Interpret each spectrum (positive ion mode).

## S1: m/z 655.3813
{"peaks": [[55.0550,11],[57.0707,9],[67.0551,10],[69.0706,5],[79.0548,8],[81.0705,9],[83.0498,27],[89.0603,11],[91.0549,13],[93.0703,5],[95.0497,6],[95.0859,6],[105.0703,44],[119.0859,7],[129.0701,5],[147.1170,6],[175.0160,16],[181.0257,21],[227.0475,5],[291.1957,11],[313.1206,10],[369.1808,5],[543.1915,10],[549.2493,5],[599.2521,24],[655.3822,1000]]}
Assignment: Tentative composition C36H56NaO9+. CE 27.5.
Peaks:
- 655.3822: precursor
- 291.1957: C18H27O3+
- 181.0257: C10H6NaO2+
- 147.1170: C11H15+
- 129.0701: C10H9+
- 119.0859: C9H11+
- 105.0703: C8H9+
- 95.0859: C7H11+
- 95.0497: C6H7O+
- 93.0703: C7H9+
- 91.0549: C7H7+
- 83.0498: C5H7O+
- 81.0705: C6H9+
- 79.0548: C6H7+
- 69.0706: C5H9+
- 67.0551: C5H7+
- 57.0707: C4H9+
- 55.0550: C4H7+

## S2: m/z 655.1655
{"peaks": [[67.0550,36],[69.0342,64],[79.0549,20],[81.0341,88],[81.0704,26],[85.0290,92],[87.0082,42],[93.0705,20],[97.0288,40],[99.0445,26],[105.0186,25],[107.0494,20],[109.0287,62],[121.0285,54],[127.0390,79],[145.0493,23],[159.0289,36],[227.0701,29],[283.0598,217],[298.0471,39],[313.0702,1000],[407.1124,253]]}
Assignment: Ion C32H31O15+, likely [M+H]+ of C32H30O15; structure open. CE 27.5.

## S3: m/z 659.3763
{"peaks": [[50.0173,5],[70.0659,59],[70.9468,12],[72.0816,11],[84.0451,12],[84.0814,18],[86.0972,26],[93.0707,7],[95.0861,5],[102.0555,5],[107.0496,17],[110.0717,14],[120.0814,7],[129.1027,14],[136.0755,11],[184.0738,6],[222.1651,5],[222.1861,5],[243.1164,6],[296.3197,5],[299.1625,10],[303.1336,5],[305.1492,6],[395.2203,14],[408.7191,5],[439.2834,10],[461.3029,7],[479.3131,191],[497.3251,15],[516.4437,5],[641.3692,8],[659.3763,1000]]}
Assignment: Neutral losses: C6H12O6 to 479.3131. Low-mass fragments fit 129.1027 C6H13N2O+, 110.0717 C5H8N3+, 107.0496 C7H7O+, 84.0814 C5H10N+, 84.0451 C4H6NO+. No confident formula. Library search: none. CE 27.5.

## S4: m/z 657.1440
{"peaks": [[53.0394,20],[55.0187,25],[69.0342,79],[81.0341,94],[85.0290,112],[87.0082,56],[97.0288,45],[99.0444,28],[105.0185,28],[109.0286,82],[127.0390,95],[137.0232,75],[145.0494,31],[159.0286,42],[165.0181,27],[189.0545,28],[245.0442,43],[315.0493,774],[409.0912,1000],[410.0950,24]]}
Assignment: Ion C31H29O16+, likely [M+H]+ of C31H28O16; structure open. CE 27.5.

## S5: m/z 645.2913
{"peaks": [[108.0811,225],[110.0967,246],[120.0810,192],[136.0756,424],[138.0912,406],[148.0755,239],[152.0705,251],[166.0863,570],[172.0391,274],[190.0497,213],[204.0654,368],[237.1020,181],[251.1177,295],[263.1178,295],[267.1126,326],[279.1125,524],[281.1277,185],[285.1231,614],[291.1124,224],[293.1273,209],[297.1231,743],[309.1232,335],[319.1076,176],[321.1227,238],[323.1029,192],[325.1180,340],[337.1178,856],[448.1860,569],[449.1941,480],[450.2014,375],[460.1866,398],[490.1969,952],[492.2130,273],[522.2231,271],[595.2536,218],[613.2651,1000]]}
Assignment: Ion C35H41N4O8+, likely [M+H]+ of C35H40N4O8; structure open. Likely class: Tetrapyrroles and derivatives. CE 27.5.
Chance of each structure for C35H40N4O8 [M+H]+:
- C=CC1=C(C)C(Cc2[nH]c(C3c4[nH]c(Cc5[nH]c(C=O)c(C)c5CCO)c(C)c4C(=O)C3C(=O)OC)c(CCC(=O)O)c2C)NC1=O 0.43
- something else 0.57
Peaks:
- 492.2130: C27H30N3O6+ loss of C8H11NO2
- 460.1866: C26H26N3O5+ loss of C9H15NO3
- 450.2014: C22H30N2O8+•
- 449.1941: C22H29N2O8+ loss of C13H12N2
- 448.1860: C22H28N2O8+•
- 323.1029: C18H15N2O4+
- 319.1076: C19H15N2O3+
- 293.1273: C15H19NO5+•
- 267.1126: C16H15N2O2+
- 263.1178: C17H15N2O+
- 251.1177: C16H15N2O+
- 237.1020: C15H13N2O+
- 204.0654: C11H10NO3+
- 190.0497: C10H8NO3+
- 172.0391: C10H6NO2+
- 166.0863: C9H12NO2+
- 152.0705: C8H10NO2+
- 148.0755: C9H10NO+
- 138.0912: C8H12NO+
- 136.0756: C8H10NO+
- 120.0810: C8H10N+
- 110.0967: C7H12N+
- 108.0811: C7H10N+

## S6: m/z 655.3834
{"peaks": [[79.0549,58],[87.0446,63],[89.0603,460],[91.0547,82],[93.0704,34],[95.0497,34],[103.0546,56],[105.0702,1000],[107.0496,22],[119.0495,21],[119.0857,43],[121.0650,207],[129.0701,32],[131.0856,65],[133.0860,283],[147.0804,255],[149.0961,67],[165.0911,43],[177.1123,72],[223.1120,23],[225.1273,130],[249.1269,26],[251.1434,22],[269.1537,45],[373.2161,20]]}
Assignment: Formula candidates: C38H55O9+ (92% of fragment height). The first would be C38H54O9 as [M+H]+. Under C38H55O9+: fragment formulas: 269.1537 C18H21O2+, 225.1273 C16H17O+, 165.0911 C10H13O2+, 149.0961 C10H13O+, 147.0804 C10H11O+, 131.0856 C10H11+, 121.0650 C8H9O+, 119.0857 C9H11+, 105.0702 C8H9+, 103.0546 C8H7+, 91.0547 C7H7+, 87.0446 C4H7O2+, 79.0549 C6H7+. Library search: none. CE 27.5.

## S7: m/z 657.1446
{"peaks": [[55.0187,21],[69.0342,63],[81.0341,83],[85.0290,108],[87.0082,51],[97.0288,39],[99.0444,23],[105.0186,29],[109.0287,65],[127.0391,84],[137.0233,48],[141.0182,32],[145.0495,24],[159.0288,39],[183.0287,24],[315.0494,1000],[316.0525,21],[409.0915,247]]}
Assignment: Ion C31H29O16+, likely [M+H]+ of C31H28O16; structure open. CE 27.5.

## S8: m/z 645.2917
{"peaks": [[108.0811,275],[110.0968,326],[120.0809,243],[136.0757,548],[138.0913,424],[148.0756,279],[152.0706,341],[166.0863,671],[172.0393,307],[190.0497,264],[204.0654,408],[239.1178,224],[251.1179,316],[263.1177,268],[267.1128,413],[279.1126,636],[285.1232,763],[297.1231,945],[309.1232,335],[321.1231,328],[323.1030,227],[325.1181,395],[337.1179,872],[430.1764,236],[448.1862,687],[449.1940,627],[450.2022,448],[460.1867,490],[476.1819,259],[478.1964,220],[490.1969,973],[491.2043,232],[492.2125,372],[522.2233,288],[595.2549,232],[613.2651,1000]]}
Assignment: Ion C35H41N4O8+, likely [M+H]+ of C35H40N4O8; structure open. Likely class: Tetrapyrroles and derivatives. CE 27.5.
Chance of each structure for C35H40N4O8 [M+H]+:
- C=CC1=C(C)C(Cc2[nH]c(C3c4[nH]c(Cc5[nH]c(C=O)c(C)c5CCO)c(C)c4C(=O)C3C(=O)OC)c(CCC(=O)O)c2C)NC1=O 0.43
- something else 0.57
Peaks:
- 595.2549: C34H35N4O6+ loss of CH6O2
- 522.2233: C28H32N3O7+ loss of C7H9NO
- 476.1819: C26H26N3O6+ loss of C9H15NO2
- 460.1867: C26H26N3O5+ loss of C9H15NO3
- 450.2022: C25H28N3O5+ loss of C10H13NO3
- 449.1940: C22H29N2O8+ loss of C13H12N2
- 448.1862: C22H28N2O8+•
- 430.1764: C25H24N3O4+
- 323.1030: C18H15N2O4+
- 285.1232: C16H17N2O3+
- 279.1126: C17H15N2O2+
- 267.1128: C16H15N2O2+
- 263.1177: C17H15N2O+
- 251.1179: C16H15N2O+
- 239.1178: C15H15N2O+
- 204.0654: C11H10NO3+
- 190.0497: C10H8NO3+
- 172.0393: C10H6NO2+
- 166.0863: C9H12NO2+
- 152.0706: C8H10NO2+
- 148.0756: C9H10NO+
- 138.0913: C8H12NO+
- 136.0757: C8H10NO+
- 120.0809: C8H10N+
- 110.0968: C7H12N+
- 108.0811: C7H10N+

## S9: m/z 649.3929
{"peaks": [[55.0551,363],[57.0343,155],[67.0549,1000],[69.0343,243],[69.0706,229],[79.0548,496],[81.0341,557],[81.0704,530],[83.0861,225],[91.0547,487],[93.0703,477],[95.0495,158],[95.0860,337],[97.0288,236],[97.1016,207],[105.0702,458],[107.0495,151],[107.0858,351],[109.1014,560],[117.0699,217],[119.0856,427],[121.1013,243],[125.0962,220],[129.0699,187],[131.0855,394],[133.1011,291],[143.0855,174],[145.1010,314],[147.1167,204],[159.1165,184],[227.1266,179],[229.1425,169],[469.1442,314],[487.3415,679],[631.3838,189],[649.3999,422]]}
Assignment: Neutral losses: H2O to 631.3838, C6H10O5 to 487.3415. Low-mass fragments fit 147.1167 C11H15+, 143.0855 C11H11+, 133.1011 C10H13+, 131.0855 C10H11+, 129.0699 C10H9+, 125.0962 C8H13O+, 121.1013 C9H13+, 119.0856 C9H11+, 117.0699 C9H9+, 109.1014 C8H13+, 107.0858 C8H11+, 107.0495 C7H7O+, 105.0702 C8H9+, 97.1016 C7H13+, 97.0288 C5H5O2+, 95.0860 C7H11+, 95.0495 C6H7O+, 93.0703 C7H9+, 91.0547 C7H7+, 83.0861 C6H11+, 81.0704 C6H9+, 81.0341 C5H5O+, 79.0548 C6H7+. Formula candidates: C29H62O13P+ (75% of fragment height). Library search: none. CE 27.5.

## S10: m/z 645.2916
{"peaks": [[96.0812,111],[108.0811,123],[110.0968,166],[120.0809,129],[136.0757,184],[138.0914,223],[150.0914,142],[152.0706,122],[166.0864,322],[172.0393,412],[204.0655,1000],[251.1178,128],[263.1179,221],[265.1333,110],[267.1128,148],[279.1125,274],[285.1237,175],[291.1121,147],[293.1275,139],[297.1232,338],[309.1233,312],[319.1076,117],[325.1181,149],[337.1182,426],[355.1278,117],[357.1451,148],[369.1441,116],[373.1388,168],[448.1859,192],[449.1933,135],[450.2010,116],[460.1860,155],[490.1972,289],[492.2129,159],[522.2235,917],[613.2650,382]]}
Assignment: Tentatively C=CC1=C(C)C(Cc2[nH]c(C3c4[nH]c(Cc5[nH]c(C=O)c(C)c5CCO)c(C)c4C(=O)C3C(=O)OC)c(CCC(=O)O)c2C)NC1=O or a related isomer (C35H40N4O8, [M+H]+). Likely class: Tetrapyrroles and derivatives. CE 27.5.
Chance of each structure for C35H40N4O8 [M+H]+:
- C=CC1=C(C)C(Cc2[nH]c(C3c4[nH]c(Cc5[nH]c(C=O)c(C)c5CCO)c(C)c4C(=O)C3C(=O)OC)c(CCC(=O)O)c2C)NC1=O 0.25
- something else 0.75
Peaks:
- 522.2235: C28H32N3O7+ loss of C7H9NO
- 492.2129: C27H30N3O6+ loss of C8H11NO2
- 490.1972: C27H28N3O6+ loss of C8H13NO2
- 460.1860: C23H28N2O8+•
- 450.2010: C22H30N2O8+•
- 449.1933: C22H29N2O8+ loss of C13H12N2
- 448.1859: C22H28N2O8+•
- 357.1451: C19H21N2O5+
- 355.1278: C16H21NO8+•
- 337.1182: C19H17N2O4+
- 319.1076: C19H15N2O3+
- 309.1233: C18H17N2O3+
- 293.1275: C15H19NO5+•
- 285.1237: C16H17N2O3+
- 267.1128: C16H15N2O2+
- 265.1333: C17H17N2O+
- 263.1179: C17H15N2O+
- 251.1178: C16H15N2O+
- 204.0655: C11H10NO3+
- 172.0393: C10H6NO2+
- 166.0864: C9H12NO2+
- 152.0706: C8H10NO2+
- 150.0914: C9H12NO+
- 138.0914: C8H12NO+
- 136.0757: C8H10NO+
- 120.0809: C8H10N+
- 110.0968: C7H12N+
- 108.0811: C7H10N+
- 96.0812: C6H10N+

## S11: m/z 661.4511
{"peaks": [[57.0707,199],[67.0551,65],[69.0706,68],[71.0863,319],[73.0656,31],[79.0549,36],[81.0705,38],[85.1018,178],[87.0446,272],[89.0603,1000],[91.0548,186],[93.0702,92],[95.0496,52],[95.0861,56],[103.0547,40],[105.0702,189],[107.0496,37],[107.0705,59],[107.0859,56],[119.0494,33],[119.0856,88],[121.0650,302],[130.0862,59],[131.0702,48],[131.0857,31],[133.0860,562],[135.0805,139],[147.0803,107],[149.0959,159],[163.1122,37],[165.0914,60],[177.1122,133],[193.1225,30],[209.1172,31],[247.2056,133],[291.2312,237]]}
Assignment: Tentatively CCCCCCCCCc1ccc(OCCOCCOCCOCCOCCOCCOCCOCCOCCOCCO)cc1 or a related isomer (C35H64O11, [M+H]+). Likely class: Phenol ethers. CE 27.5.
Chance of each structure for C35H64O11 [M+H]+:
- CCCCCCCCCc1ccc(OCCOCCOCCOCCOCCOCCOCCOCCOCCOCCO)cc1 0.41
- CCCCCCCCCc1ccccc1OCCOCCOCCOCCOCCOCCOCCOCCOCCOCCO 0.04
- something else 0.55
Peaks:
- 247.2056: C17H27O+
- 177.1122: C8H17O4+
- 165.0914: C10H13O2+
- 149.0959: C10H13O+
- 147.0803: C10H11O+
- 135.0805: C9H11O+
- 133.0860: C6H13O3+
- 131.0702: C6H11O3+
- 121.0650: C8H9O+
- 119.0856: C9H11+
- 107.0859: C8H11+
- 107.0705: C4H11O3+
- 105.0702: C8H9+
- 103.0547: C8H7+
- 95.0861: C7H11+
- 95.0496: C6H7O+
- 93.0702: C7H9+
- 91.0548: C7H7+
- 89.0603: C4H9O2+
- 87.0446: C4H7O2+
- 85.1018: C6H13+
- 71.0863: C5H11+
- 69.0706: C5H9+
- 67.0551: C5H7+
- 57.0707: C4H9+

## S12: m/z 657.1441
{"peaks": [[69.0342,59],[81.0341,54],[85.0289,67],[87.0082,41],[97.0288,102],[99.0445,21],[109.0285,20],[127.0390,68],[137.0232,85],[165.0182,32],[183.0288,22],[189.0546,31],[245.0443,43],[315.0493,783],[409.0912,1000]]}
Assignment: Ion C31H29O16+, likely [M+H]+ of C31H28O16; structure open. CE 27.5.

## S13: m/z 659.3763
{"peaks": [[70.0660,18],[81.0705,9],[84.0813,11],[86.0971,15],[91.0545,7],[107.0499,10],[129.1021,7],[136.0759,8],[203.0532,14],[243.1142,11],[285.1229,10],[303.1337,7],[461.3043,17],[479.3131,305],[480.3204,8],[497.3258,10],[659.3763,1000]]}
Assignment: Tentative composition C35H56NaO10+. CE 27.5.
Peaks:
- 659.3763: precursor
- 479.3131: C29H44NaO4+ loss of C6H12O6
- 461.3043: C29H42NaO3+ loss of C6H14O7
- 203.0532: C6H12NaO6+

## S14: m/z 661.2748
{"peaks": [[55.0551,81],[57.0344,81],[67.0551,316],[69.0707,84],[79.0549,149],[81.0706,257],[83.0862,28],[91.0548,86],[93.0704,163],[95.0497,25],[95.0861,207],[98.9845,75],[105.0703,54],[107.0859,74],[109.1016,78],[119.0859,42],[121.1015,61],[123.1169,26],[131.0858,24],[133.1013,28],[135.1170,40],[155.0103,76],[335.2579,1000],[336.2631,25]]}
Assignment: Low-mass fragments fit 121.1015 C9H13+, 109.1016 C8H13+, 107.0859 C8H11+, 105.0703 C8H9+, 95.0861 C7H11+, 93.0704 C7H9+, 91.0548 C7H7+, 81.0706 C6H9+, 79.0549 C6H7+. No confident formula. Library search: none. CE 27.5.

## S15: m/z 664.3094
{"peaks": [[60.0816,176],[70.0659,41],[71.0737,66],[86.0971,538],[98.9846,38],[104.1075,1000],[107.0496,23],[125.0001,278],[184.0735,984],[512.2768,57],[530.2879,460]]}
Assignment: Low-mass fragments fit 104.1075 C5H14NO+, 86.0971 C5H12N+. Formula candidates: C35H47NNaO10+ (79% of fragment height). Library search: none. CE 27.5.

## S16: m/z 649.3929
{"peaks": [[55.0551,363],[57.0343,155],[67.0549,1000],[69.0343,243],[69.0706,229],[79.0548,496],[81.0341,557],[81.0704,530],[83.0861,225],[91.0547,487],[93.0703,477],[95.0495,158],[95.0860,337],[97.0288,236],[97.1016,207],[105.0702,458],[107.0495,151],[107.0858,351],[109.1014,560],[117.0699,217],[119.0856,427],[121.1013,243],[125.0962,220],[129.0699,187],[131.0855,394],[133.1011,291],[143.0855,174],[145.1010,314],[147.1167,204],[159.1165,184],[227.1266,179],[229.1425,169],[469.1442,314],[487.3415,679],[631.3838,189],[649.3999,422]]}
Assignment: Neutral losses: H2O to 631.3838, C6H10O5 to 487.3415. Low-mass fragments fit 147.1167 C11H15+, 143.0855 C11H11+, 133.1011 C10H13+, 131.0855 C10H11+, 129.0699 C10H9+, 125.0962 C8H13O+, 121.1013 C9H13+, 119.0856 C9H11+, 117.0699 C9H9+, 109.1014 C8H13+, 107.0858 C8H11+, 107.0495 C7H7O+, 105.0702 C8H9+, 97.1016 C7H13+, 97.0288 C5H5O2+, 95.0860 C7H11+, 95.0495 C6H7O+, 93.0703 C7H9+, 91.0547 C7H7+, 83.0861 C6H11+, 81.0704 C6H9+, 81.0341 C5H5O+, 79.0548 C6H7+. Formula candidates: C29H62O13P+ (75% of fragment height). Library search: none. CE 27.5.

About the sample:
Study organism: Cucurbita moschata
Acquired on: Q Exactive
Project: Reference metabolome of Cucurbita moschata, several tissues, redundant spectra removed
